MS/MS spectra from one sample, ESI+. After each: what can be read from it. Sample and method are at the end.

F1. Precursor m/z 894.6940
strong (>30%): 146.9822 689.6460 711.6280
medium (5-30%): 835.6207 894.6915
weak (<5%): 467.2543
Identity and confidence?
Tentatively the lipid PC 42:1 (C50H98NO8P, [M+Na]+). This ion alone may not settle the call. RT 1516 s.
Annotated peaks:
894.6915 C50H98NNaO8P+ (precursor)
835.6207 C47H89NaO8P+ (C3H9N lost)
689.6460 C45H85O4+
467.2543 C23H41NaO6P+
146.9822 C2H5NaO4P+

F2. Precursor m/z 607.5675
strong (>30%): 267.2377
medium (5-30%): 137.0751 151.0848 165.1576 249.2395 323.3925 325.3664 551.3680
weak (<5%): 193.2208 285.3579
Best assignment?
The ion is C39H75O4+. A better scan would help confirm this. Much of the strong signal is not assigned to this ion. RT 1513 s.

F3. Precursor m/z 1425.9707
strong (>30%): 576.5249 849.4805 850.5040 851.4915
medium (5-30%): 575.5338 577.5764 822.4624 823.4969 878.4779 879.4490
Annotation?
Ion formula probably C77H142NaO17P2+. What was isolated is the M+2 isotope of that ion. RT 1507 s.

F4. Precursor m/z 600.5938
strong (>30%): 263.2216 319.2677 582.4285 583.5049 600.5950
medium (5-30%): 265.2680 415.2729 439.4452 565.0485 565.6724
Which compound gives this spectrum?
Ion formula probably C37H78NO4+. A better scan would help confirm this. RT 1523 s.

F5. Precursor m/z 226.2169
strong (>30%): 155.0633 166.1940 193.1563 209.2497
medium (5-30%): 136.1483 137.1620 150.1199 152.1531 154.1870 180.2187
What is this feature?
Ion formula probably C14H28NO+. This ion alone may not settle the call. Much of the strong signal is not assigned to this ion. RT 1527 s.

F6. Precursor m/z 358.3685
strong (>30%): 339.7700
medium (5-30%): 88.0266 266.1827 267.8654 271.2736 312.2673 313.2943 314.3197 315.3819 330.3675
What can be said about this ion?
Ion formula probably C22H48NO2+. RT 1520 s.

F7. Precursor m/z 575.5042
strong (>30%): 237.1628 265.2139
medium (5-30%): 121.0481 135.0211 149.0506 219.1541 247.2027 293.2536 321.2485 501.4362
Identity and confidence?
Ion formula probably C37H67O4+. A better scan would help confirm this. RT 1536 s.

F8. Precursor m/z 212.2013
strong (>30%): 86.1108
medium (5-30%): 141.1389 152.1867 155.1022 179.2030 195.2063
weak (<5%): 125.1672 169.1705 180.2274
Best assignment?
Ion formula probably C13H26NO+. Much of the strong signal is not assigned to this ion. RT 1523 s.

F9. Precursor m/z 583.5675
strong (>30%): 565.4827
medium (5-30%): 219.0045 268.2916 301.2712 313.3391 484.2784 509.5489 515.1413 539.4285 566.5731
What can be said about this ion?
The ion is C37H75O4+. A better scan would help confirm this. Much of the strong signal is not assigned to this ion. RT 1518 s.

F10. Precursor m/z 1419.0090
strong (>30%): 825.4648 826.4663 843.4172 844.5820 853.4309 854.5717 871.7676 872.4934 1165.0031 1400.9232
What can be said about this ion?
Ion formula probably C77H146NO17P2+. Much of the strong signal is not assigned to this ion. RT 1515 s.

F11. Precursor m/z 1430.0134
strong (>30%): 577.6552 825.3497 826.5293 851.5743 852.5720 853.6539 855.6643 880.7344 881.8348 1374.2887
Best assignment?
Ion formula probably C79H147O17P2+. This ion alone may not settle the call. Much of the strong signal is not assigned to this ion. RT 1533 s.

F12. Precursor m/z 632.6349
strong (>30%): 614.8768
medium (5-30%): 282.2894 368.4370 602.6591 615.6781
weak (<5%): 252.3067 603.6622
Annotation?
The ion is C42H82NO2+. A better scan would help confirm this. Much of the strong signal is not assigned to this ion. RT 1529 s.

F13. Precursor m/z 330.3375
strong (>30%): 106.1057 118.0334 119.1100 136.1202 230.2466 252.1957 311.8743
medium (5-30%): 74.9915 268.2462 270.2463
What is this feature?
Ion formula probably C20H44NO2+. Much of the strong signal is not assigned to this ion. RT 1518 s.

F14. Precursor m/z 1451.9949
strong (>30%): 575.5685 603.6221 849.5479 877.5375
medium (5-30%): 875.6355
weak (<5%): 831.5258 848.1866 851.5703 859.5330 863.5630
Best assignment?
Ion formula probably C79H146NaO17P2+. A better scan would help confirm this. Much of the strong signal is not assigned to this ion. RT 1533 s.

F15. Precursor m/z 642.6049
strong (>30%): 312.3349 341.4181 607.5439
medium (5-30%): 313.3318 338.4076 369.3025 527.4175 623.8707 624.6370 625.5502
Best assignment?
Ion formula probably C39H80NO5+. Much of the strong signal is not assigned to this ion. RT 1514 s.

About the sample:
Organism or sample type: Homo sapiens
Instrument: LTQ Orbitrap Velos
Run details: time: 48 h; material: cells; treatment: viral protein orf8 plasmid; strain: HEK293T
Project: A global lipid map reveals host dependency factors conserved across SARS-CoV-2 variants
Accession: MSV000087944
